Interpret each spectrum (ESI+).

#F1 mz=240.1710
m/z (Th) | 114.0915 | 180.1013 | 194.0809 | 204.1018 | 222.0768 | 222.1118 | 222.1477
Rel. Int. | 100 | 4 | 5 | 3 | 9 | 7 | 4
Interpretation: Ion formula probably C12H22N3O2+. Retention 185 s.

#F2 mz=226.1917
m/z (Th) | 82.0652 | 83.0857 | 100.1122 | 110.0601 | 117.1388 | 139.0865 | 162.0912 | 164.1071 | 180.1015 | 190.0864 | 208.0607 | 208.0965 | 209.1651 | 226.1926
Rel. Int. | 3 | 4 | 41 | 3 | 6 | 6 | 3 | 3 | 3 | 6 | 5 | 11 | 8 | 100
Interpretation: Mass differences fit NH3 to 209.1651. Main product ions: 209.1651 C12H21N2O+, 117.1388 C6H17N2+, 100.1122 C6H14N+. C12H24N3O+; most likely C12H23N3O as [M+H]+. No structure assigned. Retention 127 s.

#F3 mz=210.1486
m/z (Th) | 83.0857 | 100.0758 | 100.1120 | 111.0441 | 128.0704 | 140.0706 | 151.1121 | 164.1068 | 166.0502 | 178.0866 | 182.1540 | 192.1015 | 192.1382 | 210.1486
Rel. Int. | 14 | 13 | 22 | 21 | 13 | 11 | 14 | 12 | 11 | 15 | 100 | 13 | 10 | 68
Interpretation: Mass differences fit H2O to 192.1382, CO to 182.1540, C2H6O to 164.1068. Ion formula probably C12H20NO2+. Retention 282 s.

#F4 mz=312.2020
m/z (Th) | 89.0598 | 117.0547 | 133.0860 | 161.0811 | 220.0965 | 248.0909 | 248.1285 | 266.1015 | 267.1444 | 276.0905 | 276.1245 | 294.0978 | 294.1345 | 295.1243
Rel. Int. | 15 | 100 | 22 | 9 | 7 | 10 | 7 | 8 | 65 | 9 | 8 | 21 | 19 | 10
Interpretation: Mass differences fit C2H7N to 267.1444. Fragments: 267.1444 C11H23O7+, 161.0811 C7H13O4+, 133.0860 C6H13O3+, 117.0547 C5H9O3+, 89.0598 C4H9O2+. C13H30NO7+; most likely C13H26O7 as [M+NH4]+. No structure assigned. Retention 202 s.

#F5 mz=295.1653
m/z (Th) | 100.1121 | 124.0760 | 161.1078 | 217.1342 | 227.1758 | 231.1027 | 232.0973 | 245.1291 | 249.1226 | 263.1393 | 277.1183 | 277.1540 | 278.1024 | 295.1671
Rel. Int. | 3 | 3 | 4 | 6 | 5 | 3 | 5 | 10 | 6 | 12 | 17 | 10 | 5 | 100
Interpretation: Mass differences fit H2O to 277.1540, CH4O to 263.1393, C2H6O to 249.1226. Ion formula probably C15H23N2O4+. Retention 177 s.

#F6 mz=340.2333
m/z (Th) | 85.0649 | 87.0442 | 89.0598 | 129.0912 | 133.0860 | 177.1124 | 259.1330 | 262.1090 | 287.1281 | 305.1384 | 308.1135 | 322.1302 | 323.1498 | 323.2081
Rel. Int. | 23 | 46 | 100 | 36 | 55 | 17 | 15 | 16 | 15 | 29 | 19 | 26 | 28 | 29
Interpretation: Tentatively C=CCOCCOCCOCCOCCOCCOCCO or a related isomer (C15H30O7, [M+NH4]+). Retention 291 s.
Structure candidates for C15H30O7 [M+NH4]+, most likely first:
C=CCOCCOCCOCCOCCOCCOCCO (43%)
C=C(C)OCCOCCOCCOCCOCCOCCO (4%)
none of these (53%)

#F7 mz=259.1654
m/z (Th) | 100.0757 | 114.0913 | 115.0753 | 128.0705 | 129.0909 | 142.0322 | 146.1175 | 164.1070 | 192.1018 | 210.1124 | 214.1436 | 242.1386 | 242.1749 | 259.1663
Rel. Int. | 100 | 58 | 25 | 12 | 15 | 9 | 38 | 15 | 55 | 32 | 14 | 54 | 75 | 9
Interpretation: Mass differences fit NH3 to 242.1386, CH3NO to 214.1436. C12H23N2O4+; most likely C12H22N2O4 as [M+H]+. No structure assigned. Retention 209 s.

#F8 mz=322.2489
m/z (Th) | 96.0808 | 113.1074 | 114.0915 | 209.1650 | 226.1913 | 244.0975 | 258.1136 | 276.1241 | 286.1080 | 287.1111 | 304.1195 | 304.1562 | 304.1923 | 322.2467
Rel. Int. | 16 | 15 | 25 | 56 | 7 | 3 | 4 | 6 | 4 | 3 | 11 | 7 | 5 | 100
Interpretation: Fragments with one fitting formula: 114.0915 C6H12NO+, 113.1074 C6H13N2+, 96.0808 C6H10N+. Tentative formulas, best first: C18H32N3O2+ (score 0.35, explains 50%). Retention 227 s.

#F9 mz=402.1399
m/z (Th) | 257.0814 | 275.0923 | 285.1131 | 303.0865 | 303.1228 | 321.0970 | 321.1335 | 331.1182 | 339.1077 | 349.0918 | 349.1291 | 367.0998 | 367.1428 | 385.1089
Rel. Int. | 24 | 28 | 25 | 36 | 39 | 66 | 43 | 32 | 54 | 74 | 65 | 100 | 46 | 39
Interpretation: Peaks explained: 349.0918 C17H17O8+, 339.1077 C16H19O8+, 321.0970 C16H17O7+, 303.0865 C16H15O6+, 275.0923 C15H15O5+, 257.0814 C15H13O4+. C17H24NO10+; most likely C17H20O10 as [M+NH4]+. No structure assigned. Retention 186 s.

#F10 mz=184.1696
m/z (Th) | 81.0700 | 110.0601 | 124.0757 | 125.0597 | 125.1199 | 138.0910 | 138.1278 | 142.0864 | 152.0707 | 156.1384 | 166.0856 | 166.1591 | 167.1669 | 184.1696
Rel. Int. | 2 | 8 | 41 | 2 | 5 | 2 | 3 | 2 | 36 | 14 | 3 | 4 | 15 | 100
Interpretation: Mass differences fit H2O to 166.1591, C2H4 to 156.1384. Peaks explained: 166.1591 C11H20N+, 156.1384 C9H18NO+, 138.1278 C9H16N+, 81.0700 C6H9+. C11H22NO+; most likely C11H21NO as [M+H]+. No structure assigned. Retention 219 s.

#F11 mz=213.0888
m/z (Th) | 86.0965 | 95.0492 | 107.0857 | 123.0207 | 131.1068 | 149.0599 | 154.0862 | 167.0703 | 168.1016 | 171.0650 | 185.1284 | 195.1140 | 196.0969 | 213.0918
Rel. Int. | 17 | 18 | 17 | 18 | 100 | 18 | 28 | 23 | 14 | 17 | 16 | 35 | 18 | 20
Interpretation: Fragments with one fitting formula: 167.0703 C9H11O3+, 154.0862 C8H12NO2+, 131.1068 C7H15O2+. Retention 120 s.

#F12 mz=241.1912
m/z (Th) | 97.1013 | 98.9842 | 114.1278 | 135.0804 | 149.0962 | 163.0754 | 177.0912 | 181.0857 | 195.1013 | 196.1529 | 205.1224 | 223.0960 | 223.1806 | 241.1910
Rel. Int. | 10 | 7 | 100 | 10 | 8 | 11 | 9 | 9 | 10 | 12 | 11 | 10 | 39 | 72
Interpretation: Mass differences fit H2O to 223.1806. Ion formula C13H25N2O2+; adduct and structure open. This scan alone may not settle the call. Retention 237 s.
Structure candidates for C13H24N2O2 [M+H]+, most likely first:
O=C1CCCCC(=O)NCCCCCCCN1 (in silico) (11%)
none of these (89%)

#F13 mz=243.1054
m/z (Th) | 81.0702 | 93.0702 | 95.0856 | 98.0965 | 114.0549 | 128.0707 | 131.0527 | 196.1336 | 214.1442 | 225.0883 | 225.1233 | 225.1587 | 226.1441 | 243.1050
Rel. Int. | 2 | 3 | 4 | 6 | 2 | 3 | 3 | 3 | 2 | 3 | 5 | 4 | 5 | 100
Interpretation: Fragments with one fitting formula: 114.0549 C5H8NO2+, 95.0856 C7H11+, 93.0702 C7H9+. Retention 56 s.

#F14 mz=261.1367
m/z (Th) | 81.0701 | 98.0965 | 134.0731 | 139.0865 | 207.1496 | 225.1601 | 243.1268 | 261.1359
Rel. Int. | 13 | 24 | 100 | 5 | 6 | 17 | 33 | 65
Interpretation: Mass differences fit H2O to 243.1268, HCl to 225.1601. Ion formula probably C12H22ClN2O2+. Retention 218 s.

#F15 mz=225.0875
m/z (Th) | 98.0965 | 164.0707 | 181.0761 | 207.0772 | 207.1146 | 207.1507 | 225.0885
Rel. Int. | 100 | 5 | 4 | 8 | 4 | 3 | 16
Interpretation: C10H13N2O4+; most likely C10H12N2O4 as [M+H]+. No structure assigned. Retention 187 s.

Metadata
Source given for the study: environmental samples
Instrument: Q Exactive
Study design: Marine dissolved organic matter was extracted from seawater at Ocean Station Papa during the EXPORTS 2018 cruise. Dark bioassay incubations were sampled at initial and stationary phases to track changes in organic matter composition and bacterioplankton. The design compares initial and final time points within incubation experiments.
Sample: extract: PPL solid-phase extraction, methanol eluate; material: seawater dissolved organic matter extract; setting: dark incubation experiment
Title: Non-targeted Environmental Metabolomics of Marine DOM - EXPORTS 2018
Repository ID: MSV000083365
